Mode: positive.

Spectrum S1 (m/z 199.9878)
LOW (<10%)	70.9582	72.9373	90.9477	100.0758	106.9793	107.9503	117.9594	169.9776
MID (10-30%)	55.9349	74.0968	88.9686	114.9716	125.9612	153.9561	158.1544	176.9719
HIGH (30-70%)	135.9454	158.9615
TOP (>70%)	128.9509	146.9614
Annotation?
Likely inorganic or metal-containing ion. Retention time: 6.6 min.

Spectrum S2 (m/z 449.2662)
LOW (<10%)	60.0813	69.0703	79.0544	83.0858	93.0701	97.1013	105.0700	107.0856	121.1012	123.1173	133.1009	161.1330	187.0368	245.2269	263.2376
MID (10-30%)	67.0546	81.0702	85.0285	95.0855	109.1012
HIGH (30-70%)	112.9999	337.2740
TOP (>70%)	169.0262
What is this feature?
[M+H]+ of C22H41O7P; a weak lead is CCCCCC=CCC=CCCCCCCCC(=O)OCC(O)COP(=O)(O)OC or something close to it. Retention time: 6.6 min.
Ranked candidates for C22H41O7P [M+H]+: 52% CCCCCC=CCC=CCCCCCCCC(=O)OCC(O)COP(=O)(O)OC; 4% CCCCCC=CCC=CCCCCCCCC(=O)OC(CO)COP(=O)(O)OC (in silico); 44% other
Fragment ions: 337.2740: C21H37O3+ (loss of CH5O4P); 263.2376: C18H31O+ (loss of C4H11O6P); 245.2269: C18H29+; 169.0262: C4H10O5P+; 121.1012: C9H13+; 112.9999: CH6O4P+; 109.1012: C8H13+; 107.0856: C8H11+; 97.1013: C7H13+; 95.0855: C7H11+; 93.0701: C7H9+; 85.0285: C4H5O2+; 83.0858: C6H11+; 81.0702: C6H9+; 79.0544: C6H7+; 69.0703: C5H9+; 67.0546: C5H7+

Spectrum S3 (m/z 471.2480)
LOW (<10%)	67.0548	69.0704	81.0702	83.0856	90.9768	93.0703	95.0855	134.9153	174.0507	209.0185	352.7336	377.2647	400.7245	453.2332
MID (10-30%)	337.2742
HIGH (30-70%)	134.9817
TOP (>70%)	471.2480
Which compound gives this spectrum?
C22H41NaO7P+; most likely C22H41O7P as [M+Na]+. No structure assigned. Retention time: 6.6 min.
Ranked candidates for C22H41O7P [M+Na]+: 45% CCCCCC=CCC=CCCCCCCCC(=O)OCC(O)COP(=O)(O)OC; 5% CCCCCC=CCC=CCCCCCCCC(=O)OC(CO)COP(=O)(O)OC (in silico); 50% other
Fragment ions: 471.2480: precursor; 337.2742: C21H37O3+ (loss of CH4NaO4P); 209.0185: C4H11NaO6P+; 134.9817: CH5NaO4P+; 95.0855: C7H11+; 93.0703: C7H9+; 83.0856: C6H11+; 81.0702: C6H9+; 69.0704: C5H9+; 67.0548: C5H7+

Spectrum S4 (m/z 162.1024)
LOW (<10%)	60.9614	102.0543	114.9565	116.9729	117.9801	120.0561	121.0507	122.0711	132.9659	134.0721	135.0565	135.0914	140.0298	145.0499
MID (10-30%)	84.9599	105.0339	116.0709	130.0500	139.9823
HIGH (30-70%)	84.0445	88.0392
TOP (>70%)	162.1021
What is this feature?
Ion formula C9H12N3+; adduct and structure open. A better scan would help confirm this. Retention time: 6.6 min.

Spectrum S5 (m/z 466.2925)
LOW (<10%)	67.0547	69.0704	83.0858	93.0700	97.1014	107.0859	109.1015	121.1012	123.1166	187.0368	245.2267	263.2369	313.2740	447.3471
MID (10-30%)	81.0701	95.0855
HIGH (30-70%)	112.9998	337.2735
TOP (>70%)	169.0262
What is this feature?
[M+NH4]+ of C22H41O7P; a weak lead is CCCCCC=CCC=CCCCCCCCC(=O)OCC(O)COP(=O)(O)OC or something close to it. Likely class: Glycerophospholipids. Retention time: 6.6 min.
Ranked candidates for C22H41O7P [M+NH4]+: 59% CCCCCC=CCC=CCCCCCCCC(=O)OCC(O)COP(=O)(O)OC; 41% other
Fragment ions: 337.2735: C21H37O3+ (loss of CH8NO4P); 263.2369: C18H31O+; 245.2267: C18H29+; 187.0368: C4H12O6P+; 169.0262: C4H10O5P+; 112.9998: CH6O4P+; 109.1015: C8H13+; 95.0855: C7H11+; 93.0700: C7H9+; 83.0858: C6H11+; 81.0701: C6H9+; 69.0704: C5H9+; 67.0547: C5H7+

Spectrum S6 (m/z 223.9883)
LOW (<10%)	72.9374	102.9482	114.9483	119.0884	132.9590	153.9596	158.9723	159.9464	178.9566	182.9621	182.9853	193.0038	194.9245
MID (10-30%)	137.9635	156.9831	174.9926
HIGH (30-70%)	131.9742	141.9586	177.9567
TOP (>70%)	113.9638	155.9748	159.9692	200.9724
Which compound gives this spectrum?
Likely inorganic or metal-containing ion. Retention time: 6.6 min.

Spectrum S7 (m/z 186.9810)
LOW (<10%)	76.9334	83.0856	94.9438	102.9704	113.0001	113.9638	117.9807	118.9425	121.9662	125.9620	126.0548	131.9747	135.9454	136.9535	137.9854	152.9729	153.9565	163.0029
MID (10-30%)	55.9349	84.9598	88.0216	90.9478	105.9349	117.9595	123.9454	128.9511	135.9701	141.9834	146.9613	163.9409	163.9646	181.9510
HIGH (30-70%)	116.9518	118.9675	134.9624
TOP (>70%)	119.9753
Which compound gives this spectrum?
Likely inorganic or metal-containing ion. Retention time: 6.7 min.

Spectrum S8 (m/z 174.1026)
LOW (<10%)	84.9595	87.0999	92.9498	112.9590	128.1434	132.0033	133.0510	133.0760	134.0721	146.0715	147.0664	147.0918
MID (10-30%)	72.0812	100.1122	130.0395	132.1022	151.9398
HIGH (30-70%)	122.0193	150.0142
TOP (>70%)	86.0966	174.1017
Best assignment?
Tentative composition C10H12N3+. A better scan would help confirm this. Retention time: 6.7 min.

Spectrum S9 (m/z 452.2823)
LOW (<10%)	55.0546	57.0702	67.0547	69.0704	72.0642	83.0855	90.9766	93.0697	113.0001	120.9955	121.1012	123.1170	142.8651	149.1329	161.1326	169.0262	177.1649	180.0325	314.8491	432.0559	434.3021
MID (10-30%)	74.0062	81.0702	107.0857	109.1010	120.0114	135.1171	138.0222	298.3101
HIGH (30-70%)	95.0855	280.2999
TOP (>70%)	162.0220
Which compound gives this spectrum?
Tentatively CC(=O)NC(CS(=O)CC=C(C)CCC=C(C)CCC=C(C)CCC=C(C)C)C(=O)O (C25H41NO4S, [M+H]+). Retention time: 6.7 min.
Ranked candidates for C25H41NO4S [M+H]+: 51% CC(=O)NC(CS(=O)CC=C(C)CCC=C(C)CCC=C(C)CCC=C(C)C)C(=O)O; 49% other
Fragment ions: 280.2999: C19H38N+ (loss of C6H4O4S); 180.0325: C5H10NO4S+; 162.0220: C5H8NO3S+; 149.1329: C11H17+; 138.0222: C3H8NO3S+; 135.1171: C10H15+; 123.1170: C9H15+; 121.1012: C9H13+; 120.9955: C3H5O3S+; 120.0114: C3H6NO2S+; 109.1010: C8H13+; 107.0857: C8H11+; 95.0855: C7H11+; 93.0697: C7H9+; 83.0855: C6H11+; 81.0702: C6H9+; 74.0062: C2H4NS+; 69.0704: C5H9+; 67.0547: C5H7+

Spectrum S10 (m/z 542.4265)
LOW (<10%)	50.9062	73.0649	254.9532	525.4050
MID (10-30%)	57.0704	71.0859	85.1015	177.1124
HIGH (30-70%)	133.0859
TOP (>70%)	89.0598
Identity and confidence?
[M+NH4]+ of C27H56O9; a weak lead is CCCCCCCCCCCOCCOCCOCCOCCOCCOCCOCCOCCO or something close to it. Retention time: 6.7 min.
Ranked candidates for C27H56O9 [M+NH4]+: 60% CCCCCCCCCCCOCCOCCOCCOCCOCCOCCOCCOCCO; 40% other
Fragment ions: 177.1124: C8H17O4+; 133.0859: C6H13O3+; 89.0598: C4H9O2+; 85.1015: C6H13+; 73.0649: C4H9O+; 71.0859: C5H11+; 57.0704: C4H9+

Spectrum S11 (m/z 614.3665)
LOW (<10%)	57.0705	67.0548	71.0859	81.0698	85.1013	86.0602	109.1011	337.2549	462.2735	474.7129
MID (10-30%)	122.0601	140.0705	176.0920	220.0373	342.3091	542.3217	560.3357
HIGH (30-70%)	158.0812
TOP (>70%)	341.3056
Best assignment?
Formula candidates: C33H53NNaO8+ 0.19. Losses from the precursor: 3 H2O to 560.3357. By mass alone: 158.0812 C7H12NO3+, 140.0705 C7H10NO2+, 122.0601 C7H8NO+, 86.0602 C4H8NO+, 85.1013 C6H13+, 71.0859 C5H11+, 57.0705 C4H9+. Retention time: 6.7 min.

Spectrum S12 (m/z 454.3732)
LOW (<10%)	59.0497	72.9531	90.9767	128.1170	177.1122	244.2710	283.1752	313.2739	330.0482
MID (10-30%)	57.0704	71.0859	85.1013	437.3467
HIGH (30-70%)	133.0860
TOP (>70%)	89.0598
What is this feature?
[M+NH4]+ of C23H48O7; a weak lead is CCCCCCCCCCCOCCOCCOCCOCCOCCOCCO or something close to it. Likely class: Organooxygen compounds. Retention time: 6.7 min.
Ranked candidates for C23H48O7 [M+NH4]+: 67% CCCCCCCCCCCOCCOCCOCCOCCOCCOCCO; 33% other
Fragment ions: 437.3467: C23H49O7+ (loss of NH3); 283.1752: C12H27O7+ (loss of C11H25N); 177.1122: C8H17O4+; 133.0860: C6H13O3+; 89.0598: C4H9O2+; 85.1013: C6H13+; 71.0859: C5H11+; 57.0704: C4H9+

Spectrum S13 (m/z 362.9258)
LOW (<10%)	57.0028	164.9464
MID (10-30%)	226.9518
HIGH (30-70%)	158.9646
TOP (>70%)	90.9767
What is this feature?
Probably not a sample metabolite as such: salt cluster ion, C5H5O10Na6+. Retention time: 6.7 min.

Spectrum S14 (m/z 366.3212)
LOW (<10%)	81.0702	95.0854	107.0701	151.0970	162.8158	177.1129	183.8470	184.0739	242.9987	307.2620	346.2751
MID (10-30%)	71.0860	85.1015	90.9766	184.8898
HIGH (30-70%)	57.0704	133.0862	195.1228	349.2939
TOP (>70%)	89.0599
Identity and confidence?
[M+NH4]+ of C19H40O5; a weak lead is 2-[2-[2-(2-undecoxyethoxy)ethoxy]ethoxy]ethanol, CCCCCCCCCCCOCCOCCOCCOCCO or something close to it. Retention time: 6.7 min.
Ranked candidates for C19H40O5 [M+NH4]+: 45% 2-[2-[2-(2-undecoxyethoxy)ethoxy]ethoxy]ethanol, CCCCCCCCCCCOCCOCCOCCOCCO; 4% 2-[2-[2-[2-(9-methyldecoxy)ethoxy]ethoxy]ethoxy]ethanol, CC(C)CCCCCCCCOCCOCCOCCOCCO; 51% other
Fragment ions: 349.2939: C19H41O5+ (loss of NH3); 195.1228: C8H19O5+ (loss of C11H25N); 151.0970: C6H15O4+; 107.0701: C4H11O3+; 95.0854: C7H11+; 85.1015: C6H13+; 81.0702: C6H9+; 71.0860: C5H11+; 57.0704: C4H9+

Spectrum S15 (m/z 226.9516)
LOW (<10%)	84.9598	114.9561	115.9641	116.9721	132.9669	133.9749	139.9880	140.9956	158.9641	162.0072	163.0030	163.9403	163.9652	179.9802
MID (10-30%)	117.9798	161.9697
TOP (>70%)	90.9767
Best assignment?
Likely inorganic or metal-containing ion. Retention time: 6.7 min.

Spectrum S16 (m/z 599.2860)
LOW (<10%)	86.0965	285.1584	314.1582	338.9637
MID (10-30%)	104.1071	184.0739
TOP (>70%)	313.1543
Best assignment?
Tentative composition C34H39N4O6+. A better scan would help confirm this. Retention time: 6.7 min.
Fragment ions: 313.1543: C18H21N2O3+; 104.1071: C5H14NO+; 86.0965: C5H12N+
